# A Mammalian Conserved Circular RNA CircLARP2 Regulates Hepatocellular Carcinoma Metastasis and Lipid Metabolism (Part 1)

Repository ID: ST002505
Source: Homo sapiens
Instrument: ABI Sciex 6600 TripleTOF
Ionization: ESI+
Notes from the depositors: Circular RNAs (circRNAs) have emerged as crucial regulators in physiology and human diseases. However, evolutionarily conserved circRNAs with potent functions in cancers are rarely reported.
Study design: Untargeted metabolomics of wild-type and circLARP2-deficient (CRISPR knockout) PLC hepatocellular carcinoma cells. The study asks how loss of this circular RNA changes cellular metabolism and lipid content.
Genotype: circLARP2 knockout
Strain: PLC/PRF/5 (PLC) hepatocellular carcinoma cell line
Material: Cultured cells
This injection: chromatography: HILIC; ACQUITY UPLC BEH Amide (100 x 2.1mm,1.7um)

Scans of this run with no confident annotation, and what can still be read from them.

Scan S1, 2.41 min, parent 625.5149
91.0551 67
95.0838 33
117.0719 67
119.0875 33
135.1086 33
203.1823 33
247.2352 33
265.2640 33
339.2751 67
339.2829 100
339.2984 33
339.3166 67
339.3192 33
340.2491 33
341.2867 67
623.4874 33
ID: Ion formula C39H70NaO4+; adduct and structure open. This ion alone may not settle the call. Much of the strong signal is not assigned to this ion.

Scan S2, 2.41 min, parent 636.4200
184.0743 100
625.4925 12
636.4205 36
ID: C32H63NO9P+; most likely C32H62NO9P as [M+H]+. No structure assigned. A better scan would help confirm this. (p = 0.77)

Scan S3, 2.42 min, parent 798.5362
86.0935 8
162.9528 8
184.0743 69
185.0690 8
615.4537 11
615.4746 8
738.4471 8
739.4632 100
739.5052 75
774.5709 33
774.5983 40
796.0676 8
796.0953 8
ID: Tentatively the lipid PE O-40:7 (C45H78NO7P, [M+Na]+). This ion alone may not settle the call. (p = 0.56).
Peaks:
- 739.4632 C42H69NaO7P+

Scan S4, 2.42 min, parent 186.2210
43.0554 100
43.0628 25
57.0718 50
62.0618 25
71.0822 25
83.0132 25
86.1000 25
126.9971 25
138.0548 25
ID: Ion formula C12H28N+; adduct and structure open. Much of the strong signal is not assigned to this ion.

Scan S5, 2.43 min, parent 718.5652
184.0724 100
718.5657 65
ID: Likely the lipid PC O-32:2 (C40H78NO7P, [M+H]+). The selected precursor is its M+2 isotope peak. (p = 0.77)

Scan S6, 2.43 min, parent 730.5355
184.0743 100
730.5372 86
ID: C40H77NO8P+; most likely C40H76NO8P as [M+H]+. No structure assigned. (p = 0.81)

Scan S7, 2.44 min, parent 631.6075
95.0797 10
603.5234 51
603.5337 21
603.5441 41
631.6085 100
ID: Likely inorganic or metal-containing ion. (p = 0.65)

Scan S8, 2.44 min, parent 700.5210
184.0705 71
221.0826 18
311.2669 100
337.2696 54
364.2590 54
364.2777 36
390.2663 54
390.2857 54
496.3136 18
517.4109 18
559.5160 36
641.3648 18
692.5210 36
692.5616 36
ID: Best ion formula, uncertain: C39H75NO7P+. A better scan would help confirm this.

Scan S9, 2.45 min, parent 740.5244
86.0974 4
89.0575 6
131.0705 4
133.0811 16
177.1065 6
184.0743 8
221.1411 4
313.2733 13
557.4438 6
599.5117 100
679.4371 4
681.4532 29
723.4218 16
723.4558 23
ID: Best ion formula, uncertain: C41H75NO8P+.

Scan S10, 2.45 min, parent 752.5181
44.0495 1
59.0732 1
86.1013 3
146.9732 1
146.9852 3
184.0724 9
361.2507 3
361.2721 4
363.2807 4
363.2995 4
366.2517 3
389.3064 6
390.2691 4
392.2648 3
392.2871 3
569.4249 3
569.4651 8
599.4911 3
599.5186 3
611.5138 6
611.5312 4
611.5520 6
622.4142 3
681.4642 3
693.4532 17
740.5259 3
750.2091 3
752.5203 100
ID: Best ion formula, uncertain: C40H76NNaO8P+. This ion alone may not settle the call. (p = 0.79).
Peaks:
- 752.5203 C40H76NNaO8P+ (precursor)
- 611.5520 C38H76O3P+
- 389.3064 C25H41O3+
- 146.9852 C4H4O4P+
- 44.0495 C2H6N+

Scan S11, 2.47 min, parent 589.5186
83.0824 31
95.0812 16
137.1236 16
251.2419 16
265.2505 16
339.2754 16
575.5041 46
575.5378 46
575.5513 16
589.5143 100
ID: Best ion formula, uncertain: C38H69O4+.

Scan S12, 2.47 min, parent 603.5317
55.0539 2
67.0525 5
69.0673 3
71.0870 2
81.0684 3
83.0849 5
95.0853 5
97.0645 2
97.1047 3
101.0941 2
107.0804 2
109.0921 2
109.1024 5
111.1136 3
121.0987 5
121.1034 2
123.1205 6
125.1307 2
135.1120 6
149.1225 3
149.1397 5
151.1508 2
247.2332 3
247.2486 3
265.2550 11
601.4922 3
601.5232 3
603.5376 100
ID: Best ion formula, uncertain: C39H71O4+.

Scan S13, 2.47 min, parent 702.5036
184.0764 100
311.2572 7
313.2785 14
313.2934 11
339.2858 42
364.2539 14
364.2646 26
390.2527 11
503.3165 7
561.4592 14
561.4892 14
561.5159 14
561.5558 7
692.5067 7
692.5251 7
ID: Best ion formula, uncertain: C38H73NO8P+. Likely class: Glycerophospholipids. (p = 0.76).
Peaks:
- 561.4892 C36H65O4+
- 503.3165 C26H48O7P+
- 364.2646 C25H34NO+
- 311.2572 C19H35O3+
- 184.0764 C12H10NO+

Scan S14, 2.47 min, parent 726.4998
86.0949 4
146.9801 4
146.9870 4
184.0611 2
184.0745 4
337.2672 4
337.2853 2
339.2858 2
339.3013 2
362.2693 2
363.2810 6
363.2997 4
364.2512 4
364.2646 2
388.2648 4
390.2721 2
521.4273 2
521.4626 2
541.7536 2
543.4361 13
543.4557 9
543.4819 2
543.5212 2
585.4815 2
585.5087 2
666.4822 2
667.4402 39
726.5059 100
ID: Best ion formula, uncertain: C38H74NNaO8P+. Likely class: Glycerophospholipids. (p = 0.74).
Peaks:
- 726.5059 C38H74NNaO8P+ (precursor)
- 666.4822 C36H70NNaO6P+
- 585.4815 C36H66NaO4+
- 390.2721 C18H42NNaO4P+
- 364.2646 C25H34NO+
- 339.2858 C19H40NaO3+
- 184.0611 C8H10NO4+
- 86.0949 C5H12N+

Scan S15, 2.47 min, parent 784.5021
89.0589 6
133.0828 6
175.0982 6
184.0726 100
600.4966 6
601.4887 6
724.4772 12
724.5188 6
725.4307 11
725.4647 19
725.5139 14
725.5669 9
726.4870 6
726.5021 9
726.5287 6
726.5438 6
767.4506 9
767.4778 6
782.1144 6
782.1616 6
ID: Mass differences fit C3H9N to 725.4307, C2H4O2 to 724.4772. By mass alone: 89.0589 C4H9O2+.

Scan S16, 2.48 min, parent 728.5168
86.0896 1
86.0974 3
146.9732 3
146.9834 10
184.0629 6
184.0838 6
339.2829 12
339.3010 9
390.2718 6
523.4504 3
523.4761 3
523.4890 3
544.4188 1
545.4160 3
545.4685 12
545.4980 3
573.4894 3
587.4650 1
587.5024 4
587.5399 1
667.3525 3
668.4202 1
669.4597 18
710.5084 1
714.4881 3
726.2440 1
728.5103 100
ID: Mass differences fit C2H8NO4P to 587.5024. By mass alone: 86.0974 C5H12N+. Commonly read as 86.0974 (leucine or isoleucine immonium), though other structures fit.

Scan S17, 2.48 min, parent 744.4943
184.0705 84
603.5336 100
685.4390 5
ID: Tentatively the lipid PC 30:0 (C38H76NO8P, [M+K]+). This ion alone may not settle the call. (p = 0.62)

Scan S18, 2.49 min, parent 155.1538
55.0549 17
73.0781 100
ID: Ion formula C9H19N2+; adduct and structure open. A better scan would help confirm this. Much of the strong signal is not assigned to this ion.

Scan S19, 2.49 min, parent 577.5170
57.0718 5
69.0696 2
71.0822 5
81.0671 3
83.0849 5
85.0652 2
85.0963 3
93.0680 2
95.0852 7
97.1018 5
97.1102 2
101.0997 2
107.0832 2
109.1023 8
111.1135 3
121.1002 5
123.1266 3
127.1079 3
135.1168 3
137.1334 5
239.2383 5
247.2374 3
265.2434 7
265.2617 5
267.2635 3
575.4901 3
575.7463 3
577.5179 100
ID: Best ion formula, uncertain: C37H69O4+.
